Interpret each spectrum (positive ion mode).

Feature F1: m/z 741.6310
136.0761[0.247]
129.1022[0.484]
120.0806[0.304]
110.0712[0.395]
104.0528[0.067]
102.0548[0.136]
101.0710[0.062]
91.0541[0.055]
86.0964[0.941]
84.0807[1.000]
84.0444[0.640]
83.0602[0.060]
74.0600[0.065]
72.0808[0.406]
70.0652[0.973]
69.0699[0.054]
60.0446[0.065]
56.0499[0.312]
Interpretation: Low-mass fragments fit 136.0761 C8H10NO+, 129.1022 C6H13N2O+, 120.0806 C8H10N+, 110.0712 C5H8N3+, 102.0548 C4H8NO2+, 101.0710 C4H9N2O+, 91.0541 C7H7+, 86.0964 C5H12N+, 84.0807 C5H10N+, 84.0444 C4H6NO+, 83.0602 C4H7N2+, 74.0600 C3H8NO+, 72.0808 C4H10N+, 70.0652 C4H8N+, 69.0699 C5H9+, 60.0446 C2H6NO+, 56.0499 C3H6N+. Often a marker: 136.0761 (tyrosine immonium), 120.0806 (phenylalanine immonium), 110.0712 (histidine immonium); isomers are possible. Eluted at 6.0 min.

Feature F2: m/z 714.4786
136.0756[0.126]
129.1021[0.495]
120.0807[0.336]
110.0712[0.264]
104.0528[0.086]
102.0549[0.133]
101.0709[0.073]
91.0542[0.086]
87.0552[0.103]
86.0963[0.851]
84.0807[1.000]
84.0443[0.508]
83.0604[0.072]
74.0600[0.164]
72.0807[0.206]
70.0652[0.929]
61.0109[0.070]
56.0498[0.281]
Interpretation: Tentative formulas, best first: C39H64N5O7+ (score 0.11, explains 92%). Low-mass fragments fit 136.0756 C8H10NO+, 129.1021 C6H13N2O+, 120.0807 C8H10N+, 110.0712 C5H8N3+, 102.0549 C4H8NO2+, 101.0709 C4H9N2O+, 91.0542 C7H7+, 87.0552 C3H7N2O+, 86.0963 C5H12N+, 84.0807 C5H10N+, 84.0443 C4H6NO+, 83.0604 C4H7N2+, 74.0600 C3H8NO+, 72.0807 C4H10N+, 70.0652 C4H8N+, 56.0498 C3H6N+. Often a marker: 120.0807 (phenylalanine immonium), 110.0712 (histidine immonium), 86.0963 (leucine or isoleucine immonium); isomers are possible. Eluted at 6.0 min.

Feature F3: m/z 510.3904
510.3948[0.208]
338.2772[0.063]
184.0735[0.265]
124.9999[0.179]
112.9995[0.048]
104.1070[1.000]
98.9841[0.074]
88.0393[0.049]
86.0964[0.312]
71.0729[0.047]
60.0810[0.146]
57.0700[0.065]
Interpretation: Ion C26H57NO6P+, likely [M+H]+ of C26H56NO6P; structure open. Class: Glycerophospholipids. Eluted at 3.8 min.
Peak formulas, by exact mass: m/z 57.0700 C4H9+; m/z 60.0810 C3H10N+; m/z 86.0964 C5H12N+; m/z 88.0393 C3H6NO2+; m/z 98.9841 H4O4P+; m/z 104.1070 C5H14NO+; m/z 112.9995 CH6O4P+; m/z 124.9999 C2H6O4P+; m/z 184.0735 C5H15NO4P+; m/z 510.3948 C26H57NO6P+ precursor

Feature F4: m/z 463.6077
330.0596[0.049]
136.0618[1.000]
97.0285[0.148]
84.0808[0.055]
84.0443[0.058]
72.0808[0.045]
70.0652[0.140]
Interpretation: Low-mass fragments fit 136.0618 C5H6N5+, 97.0285 C5H5O2+, 84.0808 C5H10N+, 84.0443 C4H6NO+, 70.0652 C4H8N+. Often a marker: 136.0618 (protonated adenine); isomers are possible. Eluted at 1.3 min.

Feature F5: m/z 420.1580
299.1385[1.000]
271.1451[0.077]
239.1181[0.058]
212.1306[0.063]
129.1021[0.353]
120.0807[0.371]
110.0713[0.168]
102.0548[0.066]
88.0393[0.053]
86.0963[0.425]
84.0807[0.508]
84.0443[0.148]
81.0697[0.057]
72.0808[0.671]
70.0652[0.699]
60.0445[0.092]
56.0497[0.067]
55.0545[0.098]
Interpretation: Tentative formulas, best first: C20H26N3O5S+ (score 0.76, explains 97%). The first would be C20H25N3O5S as [M+H]+. Assuming C20H26N3O5S+: fragment formulas: 299.1385 C17H19N2O3+, 239.1181 C15H15N2O+, 129.1021 C6H13N2O+, 120.0807 C8H10N+, 110.0713 C5H8N3+, 102.0548 C4H8NO2+, 88.0393 C3H6NO2+, 86.0963 C5H12N+, 84.0807 C5H10N+, 84.0443 C4H6NO+, 81.0697 C6H9+, 72.0808 C4H10N+, 70.0652 C4H8N+, 60.0445 C2H6NO+, 56.0497 C3H6N+, 55.0545 C4H7+. Eluted at 2.5 min.

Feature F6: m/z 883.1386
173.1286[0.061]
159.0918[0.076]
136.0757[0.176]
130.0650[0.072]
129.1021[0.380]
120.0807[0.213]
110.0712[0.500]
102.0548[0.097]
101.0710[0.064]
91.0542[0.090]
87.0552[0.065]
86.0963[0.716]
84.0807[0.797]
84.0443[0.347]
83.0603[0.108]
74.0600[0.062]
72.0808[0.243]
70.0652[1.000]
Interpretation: Low-mass fragments fit 173.1286 C8H17N2O2+, 159.0918 C10H11N2+, 136.0757 C8H10NO+, 130.0650 C9H8N+, 129.1021 C6H13N2O+, 120.0807 C8H10N+, 110.0712 C5H8N3+, 102.0548 C4H8NO2+, 101.0710 C4H9N2O+, 91.0542 C7H7+, 87.0552 C3H7N2O+, 86.0963 C5H12N+, 84.0807 C5H10N+, 84.0443 C4H6NO+, 83.0603 C4H7N2+, 74.0600 C3H8NO+, 72.0808 C4H10N+, 70.0652 C4H8N+. Often a marker: 136.0757 (tyrosine immonium), 120.0807 (phenylalanine immonium), 110.0712 (histidine immonium); isomers are possible. Eluted at 6.1 min.

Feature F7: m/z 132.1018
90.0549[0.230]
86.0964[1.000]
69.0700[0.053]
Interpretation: Tentatively Leucine, CC(C)CC(N)C(=O)O or a related isomer (C6H13NO2, [M+H]+). Class: Carboxylic acids and derivatives. Eluted at 5.6 min.
Chance of each structure for C6H13NO2 [M+H]+: Leucine, CC(C)CC(N)C(=O)O, p=55%; Isoleucine, CCC(C)C(N)C(=O)O, p=6%; not listed, p=39%
Peak formulas, by exact mass: m/z 69.0700 C5H9+ (loss of CH5NO2); m/z 86.0964 C5H12N+ (loss of CH2O2); m/z 90.0549 C3H8NO2+ (loss of C3H6)

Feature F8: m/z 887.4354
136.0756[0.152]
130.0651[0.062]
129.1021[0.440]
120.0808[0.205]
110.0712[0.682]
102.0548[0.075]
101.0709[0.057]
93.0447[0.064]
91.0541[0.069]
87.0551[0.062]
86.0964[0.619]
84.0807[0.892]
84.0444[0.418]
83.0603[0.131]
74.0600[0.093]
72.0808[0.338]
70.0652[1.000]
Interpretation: Low-mass fragments fit 136.0756 C8H10NO+, 130.0651 C9H8N+, 129.1021 C6H13N2O+, 120.0808 C8H10N+, 110.0712 C5H8N3+, 102.0548 C4H8NO2+, 101.0709 C4H9N2O+, 93.0447 C5H5N2+, 91.0541 C7H7+, 87.0551 C3H7N2O+, 86.0964 C5H12N+, 84.0807 C5H10N+, 84.0444 C4H6NO+, 83.0603 C4H7N2+, 74.0600 C3H8NO+, 72.0808 C4H10N+, 70.0652 C4H8N+. Often a marker: 136.0756 (tyrosine immonium), 120.0808 (phenylalanine immonium), 110.0712 (histidine immonium); isomers are possible. Eluted at 6.2 min.

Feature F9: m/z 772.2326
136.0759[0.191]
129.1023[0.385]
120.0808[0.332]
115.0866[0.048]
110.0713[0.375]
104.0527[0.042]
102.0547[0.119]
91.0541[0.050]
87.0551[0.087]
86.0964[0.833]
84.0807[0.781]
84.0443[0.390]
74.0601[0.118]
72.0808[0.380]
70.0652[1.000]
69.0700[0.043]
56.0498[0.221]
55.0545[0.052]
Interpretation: Low-mass fragments fit 136.0759 C8H10NO+, 129.1023 C6H13N2O+, 120.0808 C8H10N+, 110.0713 C5H8N3+, 102.0547 C4H8NO2+, 91.0541 C7H7+, 87.0551 C3H7N2O+, 86.0964 C5H12N+, 84.0807 C5H10N+, 84.0443 C4H6NO+, 74.0601 C3H8NO+, 72.0808 C4H10N+, 70.0652 C4H8N+, 56.0498 C3H6N+, 55.0545 C4H7+. Often a marker: 136.0759 (tyrosine immonium), 120.0808 (phenylalanine immonium), 110.0713 (histidine immonium); isomers are possible. Eluted at 5.9 min.

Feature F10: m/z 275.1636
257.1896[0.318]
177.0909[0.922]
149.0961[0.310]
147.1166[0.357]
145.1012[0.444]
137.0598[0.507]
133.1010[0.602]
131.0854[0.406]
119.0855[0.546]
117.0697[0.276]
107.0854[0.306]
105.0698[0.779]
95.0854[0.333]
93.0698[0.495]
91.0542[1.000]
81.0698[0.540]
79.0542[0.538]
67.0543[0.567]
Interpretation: Low-mass fragments fit 149.0961 C10H13O+, 147.1166 C11H15+, 145.1012 C11H13+, 133.1010 C10H13+, 131.0854 C10H11+, 119.0855 C9H11+, 117.0697 C9H9+, 107.0854 C8H11+, 105.0698 C8H9+, 95.0854 C7H11+, 93.0698 C7H9+, 91.0542 C7H7+, 81.0698 C6H9+, 79.0542 C6H7+, 67.0543 C5H7+. Often a marker: 91.0542 (benzyl or tropylium); isomers are possible. Eluted at 2.6 min.

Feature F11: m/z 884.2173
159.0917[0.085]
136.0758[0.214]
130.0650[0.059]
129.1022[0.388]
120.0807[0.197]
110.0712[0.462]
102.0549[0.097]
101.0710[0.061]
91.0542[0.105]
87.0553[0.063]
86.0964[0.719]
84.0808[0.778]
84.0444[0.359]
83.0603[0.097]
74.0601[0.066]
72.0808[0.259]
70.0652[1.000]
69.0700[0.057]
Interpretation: Low-mass fragments fit 159.0917 C10H11N2+, 136.0758 C8H10NO+, 130.0650 C9H8N+, 129.1022 C6H13N2O+, 120.0807 C8H10N+, 110.0712 C5H8N3+, 102.0549 C4H8NO2+, 101.0710 C4H9N2O+, 91.0542 C7H7+, 87.0553 C3H7N2O+, 86.0964 C5H12N+, 84.0808 C5H10N+, 84.0444 C4H6NO+, 83.0603 C4H7N2+, 74.0601 C3H8NO+, 72.0808 C4H10N+, 70.0652 C4H8N+, 69.0700 C5H9+. Often a marker: 136.0758 (tyrosine immonium), 120.0807 (phenylalanine immonium), 110.0712 (histidine immonium); isomers are possible. Eluted at 6.1 min.

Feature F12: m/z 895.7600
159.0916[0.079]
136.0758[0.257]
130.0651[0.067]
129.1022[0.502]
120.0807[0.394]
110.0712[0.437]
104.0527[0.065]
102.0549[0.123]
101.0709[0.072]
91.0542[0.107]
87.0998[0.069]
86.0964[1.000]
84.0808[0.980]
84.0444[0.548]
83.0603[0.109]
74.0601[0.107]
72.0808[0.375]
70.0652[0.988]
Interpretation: Low-mass fragments fit 159.0916 C10H11N2+, 136.0758 C8H10NO+, 130.0651 C9H8N+, 129.1022 C6H13N2O+, 120.0807 C8H10N+, 110.0712 C5H8N3+, 102.0549 C4H8NO2+, 101.0709 C4H9N2O+, 91.0542 C7H7+, 86.0964 C5H12N+, 84.0808 C5H10N+, 84.0444 C4H6NO+, 83.0603 C4H7N2+, 74.0601 C3H8NO+, 72.0808 C4H10N+, 70.0652 C4H8N+. Often a marker: 136.0758 (tyrosine immonium), 120.0807 (phenylalanine immonium), 110.0712 (histidine immonium); isomers are possible. Eluted at 5.9 min.

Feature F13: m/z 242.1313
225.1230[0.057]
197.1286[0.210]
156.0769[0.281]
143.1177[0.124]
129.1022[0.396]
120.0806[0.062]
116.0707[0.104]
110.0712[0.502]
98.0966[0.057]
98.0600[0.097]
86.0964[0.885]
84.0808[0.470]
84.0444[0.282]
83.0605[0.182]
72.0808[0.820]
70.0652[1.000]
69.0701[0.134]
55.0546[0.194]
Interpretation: Tentative formulas, best first: C11H20N3OS+ (score 0.09, explains 82%); C13H21ClNO+ (score 0.09, explains 60%). Low-mass fragments fit 143.1177 C7H15N2O+, 129.1022 C6H13N2O+, 120.0806 C8H10N+, 110.0712 C5H8N3+, 98.0966 C6H12N+, 98.0600 C5H8NO+, 86.0964 C5H12N+, 84.0808 C5H10N+, 84.0444 C4H6NO+, 83.0605 C4H7N2+, 72.0808 C4H10N+, 70.0652 C4H8N+, 69.0701 C5H9+, 55.0546 C4H7+. Often a marker: 110.0712 (histidine immonium), 86.0964 (leucine or isoleucine immonium), 84.0808 (lysine or pipecolate immonium); isomers are possible. Eluted at 1.6 min.

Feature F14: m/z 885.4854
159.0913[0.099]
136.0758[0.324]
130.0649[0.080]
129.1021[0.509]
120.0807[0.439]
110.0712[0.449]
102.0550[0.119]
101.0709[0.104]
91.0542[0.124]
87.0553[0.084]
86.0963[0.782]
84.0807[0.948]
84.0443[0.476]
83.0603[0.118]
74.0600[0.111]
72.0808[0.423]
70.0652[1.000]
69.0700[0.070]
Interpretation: Low-mass fragments fit 159.0913 C10H11N2+, 136.0758 C8H10NO+, 130.0649 C9H8N+, 129.1021 C6H13N2O+, 120.0807 C8H10N+, 110.0712 C5H8N3+, 102.0550 C4H8NO2+, 101.0709 C4H9N2O+, 91.0542 C7H7+, 87.0553 C3H7N2O+, 86.0963 C5H12N+, 84.0807 C5H10N+, 84.0443 C4H6NO+, 83.0603 C4H7N2+, 74.0600 C3H8NO+, 72.0808 C4H10N+, 70.0652 C4H8N+, 69.0700 C5H9+. Often a marker: 136.0758 (tyrosine immonium), 120.0807 (phenylalanine immonium), 110.0712 (histidine immonium); isomers are possible. Eluted at 6.1 min.

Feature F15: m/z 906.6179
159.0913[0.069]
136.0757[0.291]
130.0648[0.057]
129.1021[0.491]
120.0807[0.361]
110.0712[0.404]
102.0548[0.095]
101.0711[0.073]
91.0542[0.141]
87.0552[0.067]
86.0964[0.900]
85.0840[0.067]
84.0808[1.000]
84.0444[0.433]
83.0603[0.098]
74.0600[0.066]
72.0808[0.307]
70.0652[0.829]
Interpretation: Low-mass fragments fit 159.0913 C10H11N2+, 136.0757 C8H10NO+, 130.0648 C9H8N+, 129.1021 C6H13N2O+, 120.0807 C8H10N+, 110.0712 C5H8N3+, 102.0548 C4H8NO2+, 101.0711 C4H9N2O+, 91.0542 C7H7+, 87.0552 C3H7N2O+, 86.0964 C5H12N+, 84.0808 C5H10N+, 84.0444 C4H6NO+, 83.0603 C4H7N2+, 74.0600 C3H8NO+, 72.0808 C4H10N+, 70.0652 C4H8N+. Often a marker: 136.0757 (tyrosine immonium), 120.0807 (phenylalanine immonium), 110.0712 (histidine immonium); isomers are possible. Eluted at 6.0 min.

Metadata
Organism or sample type: Mus musculus
Acquired on: Q Exactive
Time: 12 days post infection
Method: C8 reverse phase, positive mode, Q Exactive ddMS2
Material: small intestine tissue
Health: Chagas disease
Distance from anus: 25 cm
Treatment: Trypanosoma cruzi infection
Setting: jejunum
Title: Mice GIMap Small-Intestine Positive
Repository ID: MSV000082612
